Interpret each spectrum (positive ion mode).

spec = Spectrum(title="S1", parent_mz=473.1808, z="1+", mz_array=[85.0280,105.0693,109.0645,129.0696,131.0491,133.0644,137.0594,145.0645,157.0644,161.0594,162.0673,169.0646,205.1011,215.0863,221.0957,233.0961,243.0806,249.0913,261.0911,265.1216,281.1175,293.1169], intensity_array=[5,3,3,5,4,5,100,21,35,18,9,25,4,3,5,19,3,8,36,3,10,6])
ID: Tentatively COc1cc(C2Oc3ccc(C=CCOC4OC(CO)C(O)C(O)C4O)cc3C2CO)ccc1O or a related isomer (C25H30O10, [M+H-H2O]+). Likely class: 2-arylbenzofuran flavonoids. tR 4.9 min.
Ranked candidates for C25H30O10 [M+H-H2O]+: COc1cc(C2Oc3ccc(C=CCOC4OC(CO)C(O)C(O)C4O)cc3C2CO)ccc1O (34%); none of these (66%)
Peaks: 293.1169 C19H17O3+; 281.1175 C18H17O3+; 261.0911 C18H13O2+; 249.0913 C17H13O2+; 233.0961 C17H13O+; 221.0957 C16H13O+; 205.1011 C16H13+; 169.0646 C12H9O+; 161.0594 C10H9O2+; 157.0644 C11H9O+; 145.0645 C10H9O+; 137.0594 C8H9O2+; 133.0644 C9H9O+; 131.0491 C9H7O+; 129.0696 C10H9+; 85.0280 C4H5O2+

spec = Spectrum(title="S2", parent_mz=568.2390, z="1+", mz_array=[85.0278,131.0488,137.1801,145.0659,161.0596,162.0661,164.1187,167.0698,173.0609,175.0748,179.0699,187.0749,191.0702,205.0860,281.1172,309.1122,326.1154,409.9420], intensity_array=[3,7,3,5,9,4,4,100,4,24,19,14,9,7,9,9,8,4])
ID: Tentatively COc1cc(C2Oc3c(OC)cc(C=CCO)cc3C2COC2OC(CO)C(O)C(O)C2O)cc(OC)c1O or a related isomer (C27H34O12, [M+NH4]+). Likely class: 2-arylbenzofuran flavonoids. tR 4.8 min.
Peaks: 309.1122 C19H17O4+; 281.1172 C18H17O3+; 205.0860 C12H13O3+; 191.0702 C11H11O3+; 187.0749 C12H11O2+; 179.0699 C10H11O3+; 175.0748 C11H11O2+; 167.0698 C9H11O3+; 161.0596 C10H9O2+; 131.0488 C9H7O+

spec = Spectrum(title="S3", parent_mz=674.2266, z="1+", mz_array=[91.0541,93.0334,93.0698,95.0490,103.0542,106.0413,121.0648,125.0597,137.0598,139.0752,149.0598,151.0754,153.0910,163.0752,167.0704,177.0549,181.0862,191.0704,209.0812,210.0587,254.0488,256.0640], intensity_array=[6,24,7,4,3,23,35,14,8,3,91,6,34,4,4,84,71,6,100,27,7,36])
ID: Best ion formula, uncertain: C33H40NO12S+. tR 4.8 min.
Peaks: 256.0640 C11H14NO4S+; 254.0488 C7H12NO9+; 210.0587 C10H12NO2S+; 209.0812 C11H13O4+; 191.0704 C11H11O3+; 181.0862 C10H13O3+; 177.0549 C10H9O3+; 153.0910 C9H13O2+; 151.0754 C9H11O2+; 149.0598 C9H9O2+; 137.0598 C8H9O2+; 125.0597 C7H9O2+; 121.0648 C8H9O+; 106.0413 C7H6O+•; 95.0490 C6H7O+; 93.0698 C7H9+; 93.0334 C6H5O+; 91.0541 C7H7+

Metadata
Organism or sample type: Piper nigrum
Method: Orbitrap ID-X, LC-MS/MS
Project: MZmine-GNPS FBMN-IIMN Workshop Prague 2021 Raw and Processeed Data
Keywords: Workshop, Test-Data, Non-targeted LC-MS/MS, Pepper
